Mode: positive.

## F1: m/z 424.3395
+++ (over 40%):
424.3428 [C25H46NO4+ precursor]; 367.2802 [C22H39O4+ loss of C3H7N]; 144.1027 [C7H14NO2+]
++ (10 to 40%):
107.0873; 161.1399; 153.1273 [C10H17O+]
+ (up to 10%):
265.2432; 109.0998 [C8H13+]; 149.1323 [C11H17+]; 189.1599
Ion formula probably C25H46NO4+. This scan alone may not settle the call. Elutes at 348 s.

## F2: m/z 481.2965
+++ (over 40%):
365.3178; 383.3282 [C27H43O+ loss of H2O4S]; 147.1174 [C11H15+]; 257.2244 [C19H29+]; 253.1928 [C19H25+]
++ (10 to 40%):
145.1005 [C11H13+]; 173.1310 [C13H17+]; 159.1176 [C12H15+]; 201.1641 [C15H21+]; 271.2386 [C20H31+]
Ion C27H45O5S+, likely [M+H-2H2O]+ of C27H48O7S; structure open. Likely class: Steroids and steroid derivatives. Elutes at 328 s.

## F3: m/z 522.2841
+++ (over 40%):
148.0031; 486.2552
++ (10 to 40%):
184.0746; 487.2574; 505.2732
+ (up to 10%):
150.0012; 488.2832; 504.2801 [C26H43NNaO5S+ loss of H2O]; 487.1902; 149.0072
Ion C26H45NNaO6S+, likely [M+Na]+ of C26H45NO6S; structure open. Likely class: Steroids and steroid derivatives. Elutes at 309 s.
Candidates for C26H45NO6S [M+Na]+, with the chance of each: Taurodeoxycholic acid, CC(CCC(=O)NCCS(=O)(=O)O)C1CCC2C3CCC4CC(O)CCC4(C)C3CC(O)C12C, p=0.11 | CC(CCC(=O)NCCS(=O)(=O)O)C1CCC2C1C(C)CC1C2C(O)CC2CC(O)CCC21C, p=0.04 | not listed, p=0.85

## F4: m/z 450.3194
+++ (over 40%):
414.2987 [C26H40NO3+ loss of 2 H2O]; 339.2648 [C24H35O+]; 321.2547 [C24H33+]; 215.1791 [C16H23+]; 211.1466 [C16H19+]
++ (10 to 40%):
158.0797 [C7H12NO3+ from *C(C)CCC(=O)NCC(=O)O]; 229.1592 [C16H21O+]; 161.1341; 415.3028; 147.1158 [C11H15+]
Likely Glycoursodeoxycholic acid, CC(CCC(=O)NCC(=O)O)C1CCC2C3C(O)CC4CC(O)CCC4(C)C3CCC12C (C26H43NO5, [M+H]+). Likely class: Steroids and steroid derivatives. Elutes at 306 s.
Candidates for C26H43NO5 [M+H]+, with the chance of each: Glycoursodeoxycholic acid, CC(CCC(=O)NCC(=O)O)C1CCC2C3C(O)CC4CC(O)CCC4(C)C3CCC12C, p=0.82 | glycodeoxycholic acid, CC(CCC(=O)NCC(=O)O)C1CCC2C3CCC4CC(O)CCC4(C)C3CC(O)C12C, p=0.03 | not listed, p=0.15

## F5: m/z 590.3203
+++ (over 40%):
531.2440 [C27H41NaO7P+ loss of C3H9N]; 104.1067 [C5H14NO+]
++ (10 to 40%):
146.9809 [C2H5NaO4P+]; 532.2498; 385.2720
+ (up to 10%):
407.2726; 533.2581 [C27H43NaO7P+ loss of C3H7N]; 184.0705; 407.2465; 487.2216 [C25H37NaO6P+]
Tentatively the lipid LPC 22:6 (C30H50NO7P, [M+Na]+). Elutes at 348 s.

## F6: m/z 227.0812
+++ (over 40%):
185.0694 [C11H9N2O+ loss of C2H2O]; 167.0599 [C11H7N2+ from *c1cc2c(cn1)[nH]c1ccccc12]
++ (10 to 40%):
140.0486 [C10H6N+ loss of C3H5NO2]; 168.0646; 186.0686
+ (up to 10%):
213.0656 [C12H9N2O2+ loss of CH2]; 185.0318; 225.0371; 186.0490; 167.0273
Likely methyl 9H-pyrido[3,4-b]indole-3-carboxylate, COC(=O)c1cc2c(cn1)[nH]c1ccccc12 (C13H10N2O2, [M+H]+). Elutes at 208 s.
Candidates for C13H10N2O2 [M+H]+, with the chance of each: methyl 9H-pyrido[3,4-b]indole-3-carboxylate, COC(=O)c1cc2c(cn1)[nH]c1ccccc12, p=0.73 | COC(=O)c1nccc2c1[nH]c1ccccc12, p=0.08 | not listed, p=0.19

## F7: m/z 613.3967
+++ (over 40%):
383.3300 [C27H43O+]
++ (10 to 40%):
384.3318; 141.0178 [C6H5O4+]; 589.2759; 203.1781 [C15H23+]; 365.3106; 215.1808 [C16H23+]; 571.2618; 607.2847; 127.1081
Ion C33H57O10+, likely [M+H]+ of C33H56O10; structure open. Likely class: Steroids and steroid derivatives. This scan alone may not settle the call. Elutes at 304 s.

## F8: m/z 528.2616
+++ (over 40%):
208.0640 [C7H14NO4S+]; 126.0219 [C2H8NO3S+]; 456.2171 [C26H34NO4S+ loss of H8O4]; 474.2307 [C26H36NO5S+ loss of 3 H2O]
++ (10 to 40%):
349.2102; 510.2574; 159.1180 [C12H15+]; 321.2194 [C23H29O+]; 145.1018 [C11H13+]; 331.2031 [C24H27O+]
Ion formula probably C26H42NO8S+. Likely class: Steroids and steroid derivatives. Elutes at 215 s.

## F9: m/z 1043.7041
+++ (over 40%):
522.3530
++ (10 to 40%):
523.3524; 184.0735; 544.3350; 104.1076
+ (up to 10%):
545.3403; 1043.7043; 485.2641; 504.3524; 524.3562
Composition C52H105N2O14P2+; not identified further. Some main peaks are unassigned, so the spectrum may be mixed. Elutes at 363 s.

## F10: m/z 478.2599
+++ (over 40%):
335.2349 [C24H31O+]; 460.2455; 208.0623; 211.1478 [C16H19+]; 126.0211 [C2H8NO3S+]; 317.2289; 253.1606
++ (10 to 40%):
336.2391; 225.1272 [C16H17O+]; 293.2299
Ion formula probably C26H40NO5S+. Likely class: Steroids and steroid derivatives. Elutes at 247 s.

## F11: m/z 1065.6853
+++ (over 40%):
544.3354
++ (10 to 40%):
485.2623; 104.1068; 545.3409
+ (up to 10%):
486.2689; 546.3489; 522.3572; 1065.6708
Composition C52H104N2NaO14P2+; not identified further. Some main peaks are unassigned, so the spectrum may be mixed. Elutes at 363 s.

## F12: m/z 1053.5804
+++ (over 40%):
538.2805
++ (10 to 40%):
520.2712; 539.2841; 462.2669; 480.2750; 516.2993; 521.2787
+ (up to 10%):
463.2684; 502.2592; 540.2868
Composition C52H90N2NaO14S2+; not identified further. Some main peaks are unassigned, so the spectrum may be mixed. Elutes at 260 s.

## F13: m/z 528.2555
+++ (over 40%):
208.0629 [C7H14NO4S+]; 126.0220 [C2H8NO3S+]
++ (10 to 40%):
510.2509 [C26H40NO7S+ loss of H2O]; 349.2130 [C24H29O2+]; 474.2348 [C26H36NO5S+ loss of 3 H2O]; 456.2209 [C26H34NO4S+ loss of H8O4]; 331.2049; 145.1017 [C11H13+]; 159.1159 [C12H15+]; 289.1891
Ion formula probably C26H42NO8S+. This scan alone may not settle the call. Elutes at 214 s.

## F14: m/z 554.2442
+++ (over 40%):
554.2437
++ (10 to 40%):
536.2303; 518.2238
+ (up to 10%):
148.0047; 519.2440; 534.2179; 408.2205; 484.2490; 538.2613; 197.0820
Ion formula probably C29H36N3O8+. This scan alone may not settle the call. Elutes at 261 s.

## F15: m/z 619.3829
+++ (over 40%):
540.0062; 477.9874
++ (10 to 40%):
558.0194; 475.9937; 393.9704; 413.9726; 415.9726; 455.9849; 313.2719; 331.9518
Ion formula probably C35H55O9+. This scan alone may not settle the call. Some main peaks are unassigned, so the spectrum may be mixed. Elutes at 341 s.

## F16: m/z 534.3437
+++ (over 40%):
383.3296 [C24H47OS+]; 365.3156
++ (10 to 40%):
384.3329; 366.3242; 257.2260 [C19H29+]
+ (up to 10%):
147.1155 [C11H15+]; 271.2233 [C16H31O3+]; 255.2078 [C19H27+]; 231.1747; 401.3447 [C24H49O2S+]
Ion C27H52NO7S+, likely [M+NH4]+ of C27H48O7S; structure open. This scan alone may not settle the call. Elutes at 329 s.

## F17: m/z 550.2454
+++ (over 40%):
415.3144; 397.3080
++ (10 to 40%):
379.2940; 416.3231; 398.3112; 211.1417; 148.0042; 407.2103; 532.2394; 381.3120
Ion formula probably C26H41NNaO8S+. This ion alone may not settle the call. Some main peaks are unassigned, so the spectrum may be mixed. Elutes at 263 s.

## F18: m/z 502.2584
+++ (over 40%):
148.0043
++ (10 to 40%):
484.2470 [C26H39NNaO4S+ loss of H2O]; 126.0201
+ (up to 10%):
324.1711; 161.1355 [C9H21S+]; 339.2538; 321.2386; 202.1625 [C11H24NS+]; 135.1170 [C10H15+]; 147.1094
Ion formula probably C26H41NNaO5S+. Elutes at 253 s.

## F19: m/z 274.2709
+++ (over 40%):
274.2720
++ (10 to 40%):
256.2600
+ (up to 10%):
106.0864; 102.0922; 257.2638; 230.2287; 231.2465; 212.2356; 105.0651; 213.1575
Composition C16H36NO2+; not identified further. This scan alone may not settle the call. Elutes at 284 s.

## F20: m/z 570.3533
+++ (over 40%):
184.0722 [C5H15NO4P+]; 509.2620
++ (10 to 40%):
104.1074 [C5H14NO+]; 510.2664; 146.9798
+ (up to 10%):
125.0000 [C2H6O4P+]; 570.3505 [C30H53NO7P+ precursor]; 509.1745; 363.2848 [C23H39O3+]; 568.3291
Ion C30H53NO7P+, likely [M+H]+ of C30H52NO7P; structure open. Likely class: Glycerophospholipids. This scan alone may not settle the call. Elutes at 356 s.

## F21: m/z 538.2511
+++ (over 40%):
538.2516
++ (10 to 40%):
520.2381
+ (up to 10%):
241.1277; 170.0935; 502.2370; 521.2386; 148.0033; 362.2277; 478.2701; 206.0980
Candidate ion formulas, none certain: C29H36N3O7+ (79% of fragment height). Losses from the precursor: H2O to 520.2381. Elutes at 289 s.

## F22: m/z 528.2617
+++ (over 40%):
201.1632 [C15H21+]
++ (10 to 40%):
492.2399 [C26H38NO6S+ loss of 2 H2O]; 202.1670
+ (up to 10%):
474.2259 [C26H36NO5S+ loss of 3 H2O]; 236.0573; 493.2386; 219.1722 [C15H23O+]; 199.1478 [C15H19+]
Ion C26H42NO8S+, likely [M+H]+ of C26H41NO8S; structure open. Likely class: Steroids and steroid derivatives. This scan alone may not settle the call. Elutes at 261 s.

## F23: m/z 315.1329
+++ (over 40%):
227.1160 [C14H15N2O+ loss of C3H4O3]; 255.1109 [C15H15N2O2+ loss of C2H4O2]; 269.1263 [C16H17N2O2+ loss of CH2O2]; 213.1015 [C13H13N2O+]
++ (10 to 40%):
240.0883; 241.0930; 212.0926 [C10H14NO4+]; 210.0922 [C14H12NO+]; 256.1055; 272.1116
Ion C17H19N2O4+, likely [M+H]+ of C17H18N2O4; structure open. Elutes at 227 s.

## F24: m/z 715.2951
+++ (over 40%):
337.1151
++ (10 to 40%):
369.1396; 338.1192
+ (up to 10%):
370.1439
Candidate ion formulas, none certain: C37H47O14+ (100% of fragment height). Elutes at 250 s.

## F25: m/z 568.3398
+++ (over 40%):
184.0730 [C5H15NO4P+]
++ (10 to 40%):
104.1078 [C5H14NO+]; 507.2480
+ (up to 10%):
185.0743; 125.0000 [C2H6O4P+]; 508.2501
Likely the lipid LPC 22:6 (C30H50NO7P, [M+H]+). Elutes at 349 s.

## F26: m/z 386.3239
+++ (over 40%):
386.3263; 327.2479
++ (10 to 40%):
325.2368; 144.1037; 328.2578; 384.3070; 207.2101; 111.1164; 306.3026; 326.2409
Losses from the precursor: C3H9N to 327.2479. Fragments with one fitting formula: 111.1164 C8H15+. Elutes at 321 s.

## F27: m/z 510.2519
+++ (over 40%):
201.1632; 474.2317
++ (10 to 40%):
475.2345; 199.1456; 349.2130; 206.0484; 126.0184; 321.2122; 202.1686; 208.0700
Losses from the precursor: 2 H2O to 474.2317. Elutes at 254 s.

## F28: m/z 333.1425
+++ (over 40%):
241.0963 [C14H13N2O2+ loss of C3H8O3]
++ (10 to 40%):
226.0721 [C10H12NO5+]; 255.1097; 283.1084 [C16H15N2O3+ loss of CH6O2]; 242.0988; 227.1164 [C14H15N2O+]; 213.1042 [C13H13N2O+]; 240.0852 [C11H14NO5+ loss of C6H7N]; 229.0928
+ (up to 10%):
227.0797 [C13H11N2O2+]
Ion formula probably C17H21N2O5+. This ion alone may not settle the call. Elutes at 223 s.

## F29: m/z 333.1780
+++ (over 40%):
273.1226 [C15H17N2O3+ loss of C3H8O]
++ (10 to 40%):
291.1331 [C15H19N2O4+ loss of C3H6]; 227.1208; 283.1090; 274.1197; 227.0588; 214.1050 [C10H16NO4+]
+ (up to 10%):
291.1064; 255.1054; 241.0978
Ion formula probably C18H25N2O4+. This scan alone may not settle the call. Elutes at 203 s.

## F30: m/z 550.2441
+++ (over 40%):
407.2199; 532.2274 [C26H39NNaO7S+ loss of H2O]
++ (10 to 40%):
550.2402 [C26H41NNaO8S+ precursor]; 408.2258; 425.2288; 533.2285; 407.1575; 148.0023
+ (up to 10%):
426.2377; 534.2437
Ion C26H41NNaO8S+, likely [M+Na]+ of C26H41NO8S; structure open. Elutes at 227 s.

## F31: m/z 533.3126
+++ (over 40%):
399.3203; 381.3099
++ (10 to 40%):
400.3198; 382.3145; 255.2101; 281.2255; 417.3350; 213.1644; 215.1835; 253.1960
Composition C27H49O8S+; not identified further. Elutes at 291 s.

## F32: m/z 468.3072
+++ (over 40%):
184.0742
++ (10 to 40%):
104.1085 [C5H14NO+]; 124.9995 [C2H6O4P+]; 277.2166
+ (up to 10%):
468.3097 [C22H47NO7P+ precursor]; 185.0686; 121.1039; 278.2133; 201.1495 [C11H21O3+]; 151.1129 [C10H15O+]
Ion formula probably C22H47NO7P+. Likely class: Glycerophospholipids. This scan alone may not settle the call. Elutes at 325 s.

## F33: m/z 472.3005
+++ (over 40%):
472.3023 [C26H43NNaO5+ precursor]
++ (10 to 40%):
454.2872 [C26H41NNaO4+ loss of H2O]; 397.2780
+ (up to 10%):
455.2952; 414.2833; 331.1013; 415.2686; 243.1749 [C17H23O+]; 184.0766 [C12H10NO+]; 398.2813
Tentatively glycodeoxycholic acid, CC(CCC(=O)NCC(=O)O)C1CCC2C3CCC4CC(O)CCC4(C)C3CC(O)C12C or a related isomer (C26H43NO5, [M+Na]+). Likely class: Steroids and steroid derivatives. Elutes at 307 s.
Candidates for C26H43NO5 [M+Na]+, with the chance of each: glycodeoxycholic acid, CC(CCC(=O)NCC(=O)O)C1CCC2C3CCC4CC(O)CCC4(C)C3CC(O)C12C, p=0.34 | not listed, p=0.66

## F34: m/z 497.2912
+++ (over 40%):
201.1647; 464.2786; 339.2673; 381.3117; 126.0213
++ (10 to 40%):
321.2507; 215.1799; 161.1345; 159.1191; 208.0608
Composition C27H45O6S+; not identified further. Some main peaks are unassigned, so the spectrum may be mixed. Elutes at 302 s.

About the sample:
Source given for the study: animalia
Mass spectrometer: maXis
Preparation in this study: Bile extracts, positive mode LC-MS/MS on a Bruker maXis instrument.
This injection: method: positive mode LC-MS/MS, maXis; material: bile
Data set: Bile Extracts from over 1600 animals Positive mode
